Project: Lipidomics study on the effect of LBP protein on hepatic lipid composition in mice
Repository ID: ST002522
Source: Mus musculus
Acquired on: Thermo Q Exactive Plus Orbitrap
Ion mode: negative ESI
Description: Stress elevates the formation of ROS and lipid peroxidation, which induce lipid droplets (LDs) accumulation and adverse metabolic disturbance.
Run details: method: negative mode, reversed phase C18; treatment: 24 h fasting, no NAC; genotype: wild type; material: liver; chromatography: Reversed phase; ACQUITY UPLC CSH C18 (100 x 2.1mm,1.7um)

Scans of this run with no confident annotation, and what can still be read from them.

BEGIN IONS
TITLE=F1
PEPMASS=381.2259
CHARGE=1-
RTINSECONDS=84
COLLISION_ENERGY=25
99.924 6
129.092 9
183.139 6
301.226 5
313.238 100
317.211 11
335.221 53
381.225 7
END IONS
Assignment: Losses from the precursor: CH2O2 to 335.221. Ion formula probably C19H34NaO6-. Another ion of the same compound would help confirm this. Estimated probability 0.84.

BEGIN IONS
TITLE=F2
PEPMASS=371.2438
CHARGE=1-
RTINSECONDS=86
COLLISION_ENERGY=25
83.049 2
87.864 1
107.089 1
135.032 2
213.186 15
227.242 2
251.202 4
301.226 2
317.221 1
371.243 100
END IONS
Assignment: Ion formula probably C20H35O6-. A better scan would help confirm this. Estimated probability 0.69.

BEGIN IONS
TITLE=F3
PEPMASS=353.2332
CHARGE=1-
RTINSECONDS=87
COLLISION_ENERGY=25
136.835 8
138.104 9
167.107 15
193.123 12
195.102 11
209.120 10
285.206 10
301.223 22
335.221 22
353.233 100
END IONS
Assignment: Losses from the precursor: H2O to 335.221. Fragments: 193.123 C12H17O2-, 167.107 C10H15O2-. Ion formula probably C20H33O5-.

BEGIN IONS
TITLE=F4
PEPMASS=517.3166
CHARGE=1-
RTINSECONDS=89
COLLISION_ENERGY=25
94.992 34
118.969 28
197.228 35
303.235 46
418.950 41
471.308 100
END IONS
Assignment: Ion formula probably C30H45O7-. A better scan would help confirm this.

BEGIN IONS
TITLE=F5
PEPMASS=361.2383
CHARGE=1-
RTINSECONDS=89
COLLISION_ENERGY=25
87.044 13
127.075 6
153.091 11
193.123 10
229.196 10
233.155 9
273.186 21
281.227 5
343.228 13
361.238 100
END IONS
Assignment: Losses from the precursor: H2O to 343.228, C5H8O4 to 229.196. C22H33O4-; most likely C22H34O4 as [M-H]-. No structure assigned. Likely class: Fatty Acyls. Estimated probability 0.98.

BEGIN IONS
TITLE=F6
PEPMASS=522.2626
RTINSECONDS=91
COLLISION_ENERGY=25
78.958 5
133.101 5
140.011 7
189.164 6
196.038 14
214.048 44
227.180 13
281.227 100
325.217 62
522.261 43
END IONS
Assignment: Assigned ions: 325.217 C22H29O2-, 281.227 C21H29-, 214.048 C5H13NO6P-. A weak lead: LPE 22:7, C27H42NO7P, [M-H]-. Estimated probability 0.57.

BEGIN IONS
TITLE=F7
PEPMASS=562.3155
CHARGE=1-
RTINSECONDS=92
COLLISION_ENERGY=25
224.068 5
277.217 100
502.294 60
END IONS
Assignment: Losses from the precursor: C2H4O2 to 502.294. Main product ions: 502.294 C25H45NO7P-, 277.217 C18H29O2-, 224.068 C7H15NO5P-. C27H49NO9P-; most likely C26H48NO7P as [M+HCOO]-. No structure assigned. Likely class: Glycerophospholipids. Estimated probability 0.95.

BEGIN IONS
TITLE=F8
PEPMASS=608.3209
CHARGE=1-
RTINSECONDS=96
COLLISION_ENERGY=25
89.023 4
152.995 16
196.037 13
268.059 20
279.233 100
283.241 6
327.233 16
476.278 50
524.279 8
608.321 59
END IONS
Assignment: Losses from the precursor: C5H8O4 to 476.278. Ion formula probably C28H51NO11P-. Another ion of the same compound would help confirm this. Estimated probability 0.83.

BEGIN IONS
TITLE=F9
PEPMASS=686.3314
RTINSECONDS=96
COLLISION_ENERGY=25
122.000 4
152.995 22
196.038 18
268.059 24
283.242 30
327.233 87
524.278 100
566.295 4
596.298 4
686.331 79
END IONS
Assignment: Losses from the precursor: C6H10O5 to 524.278. Ion formula probably C33H53NO12P-. Estimated probability 0.69.
Chance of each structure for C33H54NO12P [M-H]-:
CCC=CCC=CCC=CCC=CCC=CCC=CCCC(=O)OCC(O)COP(=O)(O)OCCNCC1(O)OCC(O)C(O)C1O 0.32
CCC=CCC=CCC=CCC=CCC=CCC=CCCC(=O)OC(CO)COP(=O)(O)OCCNCC1(O)OCC(O)C(O)C1O 0.27
something else 0.41

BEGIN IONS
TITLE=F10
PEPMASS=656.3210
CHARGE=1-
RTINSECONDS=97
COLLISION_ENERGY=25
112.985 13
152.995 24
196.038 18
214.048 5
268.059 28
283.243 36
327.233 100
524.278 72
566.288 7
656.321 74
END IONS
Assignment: Losses from the precursor: C5H8O4 to 524.278. Ion formula probably C30H52NNaO11P-. Another ion of the same compound would help confirm this. Estimated probability 0.67.

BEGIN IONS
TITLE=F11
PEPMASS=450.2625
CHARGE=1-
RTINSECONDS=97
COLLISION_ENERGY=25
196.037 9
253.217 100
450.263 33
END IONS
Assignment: Main product ions: 253.217 C16H29O2-, 196.037 C5H11NO5P-. A weak lead: LPE 16:1, C21H42NO7P, [M-H]-. Estimated probability 0.64.

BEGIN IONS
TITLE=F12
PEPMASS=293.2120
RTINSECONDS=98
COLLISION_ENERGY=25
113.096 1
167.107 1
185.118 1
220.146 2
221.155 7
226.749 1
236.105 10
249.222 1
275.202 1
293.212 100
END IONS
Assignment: Losses from the precursor: CO2 to 249.222. C18H29O3-; most likely C18H30O3 as [M-H]-. No structure assigned. Likely class: Fatty Acyls. Estimated probability 0.96.

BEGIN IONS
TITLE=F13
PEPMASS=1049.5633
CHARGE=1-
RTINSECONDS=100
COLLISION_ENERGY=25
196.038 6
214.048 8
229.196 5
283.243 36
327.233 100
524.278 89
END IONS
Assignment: Ion formula probably C54H87N2O14P2-. Likely class: Glycerophospholipids. Estimated probability 0.80.

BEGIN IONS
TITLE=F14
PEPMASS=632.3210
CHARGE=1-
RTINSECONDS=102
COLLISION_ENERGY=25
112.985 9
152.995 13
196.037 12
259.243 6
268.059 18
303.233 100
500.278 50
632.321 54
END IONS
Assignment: Losses from the precursor: C5H8O4 to 500.278. Ion formula probably C28H52NNaO11P-. Another ion of the same compound would help confirm this. Estimated probability 0.67.

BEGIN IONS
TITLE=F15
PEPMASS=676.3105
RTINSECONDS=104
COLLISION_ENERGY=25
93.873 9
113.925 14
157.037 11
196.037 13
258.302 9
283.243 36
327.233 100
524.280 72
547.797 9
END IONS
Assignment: Ion formula probably C29H50F3NO11P-. Another ion of the same compound would help confirm this. Estimated probability 0.63.

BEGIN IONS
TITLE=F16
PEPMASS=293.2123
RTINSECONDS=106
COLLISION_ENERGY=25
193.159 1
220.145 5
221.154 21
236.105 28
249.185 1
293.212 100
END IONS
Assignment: Composition C18H29O3-; not identified further. A better scan would help confirm this.

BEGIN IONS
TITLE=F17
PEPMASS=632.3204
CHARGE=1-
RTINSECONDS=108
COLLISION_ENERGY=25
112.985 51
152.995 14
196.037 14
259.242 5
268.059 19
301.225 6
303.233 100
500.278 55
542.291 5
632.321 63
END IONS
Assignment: Losses from the precursor: C5H8O4 to 500.278. Ion formula probably C28H52NNaO11P-. Another ion of the same compound would help confirm this. Estimated probability 0.88.

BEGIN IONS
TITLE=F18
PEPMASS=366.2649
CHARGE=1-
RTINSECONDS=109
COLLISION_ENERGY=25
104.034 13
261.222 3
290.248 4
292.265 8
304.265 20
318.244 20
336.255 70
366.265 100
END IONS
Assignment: Losses from the precursor: CH2O to 336.255, C2H2O3 to 292.265. Assigned ions: 336.255 C20H34NO3-, 318.244 C20H32NO2-, 304.265 C20H34NO-, 292.265 C19H34NO-, 290.248 C19H32NO-, 104.034 C3H6NO3-. A weak lead: FA 18:2 amide of serine, C21H37NO4, [M-H]-. Estimated probability 0.66.

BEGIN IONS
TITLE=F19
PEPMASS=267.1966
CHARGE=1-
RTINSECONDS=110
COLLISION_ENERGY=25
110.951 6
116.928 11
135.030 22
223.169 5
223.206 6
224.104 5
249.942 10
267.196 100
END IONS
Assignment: Losses from the precursor: CO2 to 223.206. Ion formula probably C16H27O3-. A better scan would help confirm this.

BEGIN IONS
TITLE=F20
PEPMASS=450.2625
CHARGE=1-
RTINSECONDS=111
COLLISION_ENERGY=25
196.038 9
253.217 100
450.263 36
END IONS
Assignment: Fragments: 253.217 C16H29O2-, 196.038 C5H11NO5P-. A weak lead: LPE 16:1, C21H42NO7P, [M-H]-. Estimated probability 0.64.

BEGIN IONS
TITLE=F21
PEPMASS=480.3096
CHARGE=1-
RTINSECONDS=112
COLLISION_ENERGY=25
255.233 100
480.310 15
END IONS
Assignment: C23H47NO7P-; most likely C23H48NO7P as [M-H]-. No structure assigned. Likely class: Glycerophospholipids. Estimated probability 0.98.
Chance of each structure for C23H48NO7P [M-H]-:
CCCCCCCCCCCCCCCC(=O)OCC(O)COP(=O)(O)OCCN(C)C 0.30
something else 0.70

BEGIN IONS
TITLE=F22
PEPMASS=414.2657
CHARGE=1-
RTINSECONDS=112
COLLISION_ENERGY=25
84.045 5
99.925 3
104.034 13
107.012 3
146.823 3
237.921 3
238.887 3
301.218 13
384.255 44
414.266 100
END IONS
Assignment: Losses from the precursor: CH2O to 384.255. Ion formula probably C25H36NO4-. A better scan would help confirm this. Estimated probability 0.85.

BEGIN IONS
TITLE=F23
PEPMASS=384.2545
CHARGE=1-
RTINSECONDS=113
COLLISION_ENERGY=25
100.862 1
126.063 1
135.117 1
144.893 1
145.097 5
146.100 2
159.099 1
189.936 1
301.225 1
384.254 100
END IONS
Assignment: Composition C24H34NO3-; not identified further. May be an in-source fragment.

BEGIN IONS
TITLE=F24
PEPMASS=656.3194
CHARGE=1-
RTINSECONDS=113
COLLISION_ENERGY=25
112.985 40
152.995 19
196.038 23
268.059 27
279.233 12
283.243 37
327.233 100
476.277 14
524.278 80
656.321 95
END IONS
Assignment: Ion formula probably C30H52NNaO11P-. Another ion of the same compound would help confirm this. Estimated probability 0.60.

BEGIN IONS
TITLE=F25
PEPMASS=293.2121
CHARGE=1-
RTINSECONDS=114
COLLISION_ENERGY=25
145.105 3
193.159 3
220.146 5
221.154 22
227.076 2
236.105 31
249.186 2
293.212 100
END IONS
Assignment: C18H29O3-; most likely C18H30O3 as [M-H]-. No structure assigned.

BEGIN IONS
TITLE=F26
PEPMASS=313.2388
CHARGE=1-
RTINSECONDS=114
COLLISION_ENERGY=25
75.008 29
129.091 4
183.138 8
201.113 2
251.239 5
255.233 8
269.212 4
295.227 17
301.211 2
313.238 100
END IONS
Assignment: Losses from the precursor: H2O to 295.227. C18H33O4-; most likely C18H34O4 as [M-H]-. No structure assigned. Estimated probability 0.92.

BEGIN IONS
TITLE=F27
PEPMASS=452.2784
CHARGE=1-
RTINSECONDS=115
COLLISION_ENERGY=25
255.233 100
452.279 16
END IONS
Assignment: Likely the lipid LPE 16:0 (C21H44NO7P, [M-H]-). Estimated probability 0.77.

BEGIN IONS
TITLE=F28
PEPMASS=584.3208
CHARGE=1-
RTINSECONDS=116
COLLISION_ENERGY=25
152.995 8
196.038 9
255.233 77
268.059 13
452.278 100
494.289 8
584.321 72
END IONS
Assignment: Losses from the precursor: C5H8O4 to 452.278. Ion formula probably C26H51NO11P-. Estimated probability 0.80.

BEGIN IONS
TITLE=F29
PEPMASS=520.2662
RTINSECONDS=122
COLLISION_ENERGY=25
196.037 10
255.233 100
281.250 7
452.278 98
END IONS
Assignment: Ion formula probably C22H44NNaO9P-. Another ion of the same compound would help confirm this. Estimated probability 0.85.

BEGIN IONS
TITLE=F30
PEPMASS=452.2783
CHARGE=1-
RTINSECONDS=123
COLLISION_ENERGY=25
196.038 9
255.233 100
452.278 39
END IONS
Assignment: Likely the lipid LPE 16:0 (C21H44NO7P, [M-H]-). Estimated probability 0.78.

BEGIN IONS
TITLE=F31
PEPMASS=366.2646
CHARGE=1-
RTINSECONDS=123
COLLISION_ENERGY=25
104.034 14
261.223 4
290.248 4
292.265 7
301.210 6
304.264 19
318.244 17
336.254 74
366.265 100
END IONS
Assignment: Losses from the precursor: CH2O to 336.254. Assigned ions: 336.254 C20H34NO3-, 304.264 C20H34NO-. A weak lead: FA 18:2 amide of serine, C21H37NO4, [M-H]-. Estimated probability 0.66.

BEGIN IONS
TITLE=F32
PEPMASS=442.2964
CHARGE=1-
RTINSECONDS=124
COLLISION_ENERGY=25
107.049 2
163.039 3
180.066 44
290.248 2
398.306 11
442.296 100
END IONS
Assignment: Losses from the precursor: CO2 to 398.306. Likely the lipid FA 18:2 amide of tyrosine (C27H41NO4, [M-H]-). Estimated probability 0.70.

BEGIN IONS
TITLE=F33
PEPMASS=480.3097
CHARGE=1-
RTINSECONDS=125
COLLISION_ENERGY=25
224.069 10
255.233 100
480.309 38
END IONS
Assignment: Assigned ions: 255.233 C16H31O2-, 224.069 C7H15NO5P-. C23H47NO7P-; most likely C23H48NO7P as [M-H]-. No structure assigned. Likely class: Glycerophospholipids. Estimated probability 0.99.
Chance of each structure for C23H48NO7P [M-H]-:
CCCCCCCCCCCCCCCC(=O)OCC(O)COP(=O)(O)OCCN(C)C 0.30
something else 0.70

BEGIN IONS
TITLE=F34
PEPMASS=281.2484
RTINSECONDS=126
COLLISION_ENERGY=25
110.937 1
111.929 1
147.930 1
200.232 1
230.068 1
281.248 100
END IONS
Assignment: Ion formula probably C18H33O2-. May be an in-source fragment.
